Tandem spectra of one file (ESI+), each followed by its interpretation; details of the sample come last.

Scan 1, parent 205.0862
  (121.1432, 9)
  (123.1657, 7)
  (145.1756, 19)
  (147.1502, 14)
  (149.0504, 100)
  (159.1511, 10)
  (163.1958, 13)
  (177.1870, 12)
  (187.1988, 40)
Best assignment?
Ion formula probably C12H13O3+. A better scan would help confirm this. Some main peaks are unassigned, so the spectrum may be mixed. Observed at 12.3 min.

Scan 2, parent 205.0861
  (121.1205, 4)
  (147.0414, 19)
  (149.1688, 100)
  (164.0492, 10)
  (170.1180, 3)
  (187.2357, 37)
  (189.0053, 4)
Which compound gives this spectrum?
Ion formula probably C12H13O3+. A better scan would help confirm this. Some main peaks are unassigned, so the spectrum may be mixed. Observed at 12.6 min.

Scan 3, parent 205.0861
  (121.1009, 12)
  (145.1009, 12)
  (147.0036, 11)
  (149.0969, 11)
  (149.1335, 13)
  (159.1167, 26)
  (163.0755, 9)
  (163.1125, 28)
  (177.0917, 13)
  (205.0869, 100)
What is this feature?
Ion formula probably C12H13O3+. A better scan would help confirm this. Observed at 12.5 min.

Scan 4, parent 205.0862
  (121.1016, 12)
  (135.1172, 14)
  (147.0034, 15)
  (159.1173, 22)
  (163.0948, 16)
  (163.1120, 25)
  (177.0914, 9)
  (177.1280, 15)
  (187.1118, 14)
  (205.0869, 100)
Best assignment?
Ion formula probably C12H13O3+. A better scan would help confirm this. Observed at 12.2 min.

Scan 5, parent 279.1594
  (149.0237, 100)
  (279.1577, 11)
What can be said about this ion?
C16H23O4+; most likely C16H22O4 as [M+H]+. No structure assigned. Likely class: Benzene and substituted derivatives. Observed at 12.3 min.
Ranked candidates for C16H22O4 [M+H]+: Dibutyl phthalate, CCCCOC(=O)c1ccccc1C(=O)OCCCC (0.30) | Diisobutyl phthalate, CC(C)COC(=O)c1ccccc1C(=O)OCC(C)C (0.11) | MEHP, CCCCC(CC)COC(=O)c1ccccc1C(=O)O (0.07) | Octyl hydrogen phthalate, CCCCCCCCOC(=O)c1ccccc1C(=O)O (0.05) | none of these (0.47)
Assigned peaks: 149.0237 = C8H5O3+ | 279.1577 = precursor

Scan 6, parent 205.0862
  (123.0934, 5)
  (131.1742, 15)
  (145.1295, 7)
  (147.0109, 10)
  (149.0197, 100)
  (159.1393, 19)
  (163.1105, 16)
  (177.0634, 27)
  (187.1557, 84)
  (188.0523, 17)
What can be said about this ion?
Ion formula probably C12H13O3+. A better scan would help confirm this. Some main peaks are unassigned, so the spectrum may be mixed. Observed at 12.4 min.

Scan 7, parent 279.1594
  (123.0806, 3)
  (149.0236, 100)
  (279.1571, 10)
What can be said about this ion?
[M+H]+ of C16H22O4; a weak lead is Dibutyl phthalate, CCCCOC(=O)c1ccccc1C(=O)OCCCC or something close to it. Likely class: Benzene and substituted derivatives. Observed at 12.6 min.
Ranked candidates for C16H22O4 [M+H]+: Dibutyl phthalate, CCCCOC(=O)c1ccccc1C(=O)OCCCC (0.52) | Diisobutyl phthalate, CC(C)COC(=O)c1ccccc1C(=O)OCC(C)C (0.06) | Octyl hydrogen phthalate, CCCCCCCCOC(=O)c1ccccc1C(=O)O (0.04) | none of these (0.38)
Assigned peaks: 149.0236 = C8H5O3+ | 279.1571 = precursor

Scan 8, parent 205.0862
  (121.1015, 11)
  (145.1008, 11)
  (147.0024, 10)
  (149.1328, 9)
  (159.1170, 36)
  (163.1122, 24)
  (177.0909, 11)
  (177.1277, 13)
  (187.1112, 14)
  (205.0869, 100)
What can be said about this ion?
Ion formula probably C12H13O3+. A better scan would help confirm this. Observed at 12.4 min.

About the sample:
Organism: Homo sapiens
MS platform: LTQ Velos ETD
Run details: method: lipidomics LC-MS/MS positive mode; clinical group: reference population (no known metabolic disease); material: cerebrospinal fluid
Project: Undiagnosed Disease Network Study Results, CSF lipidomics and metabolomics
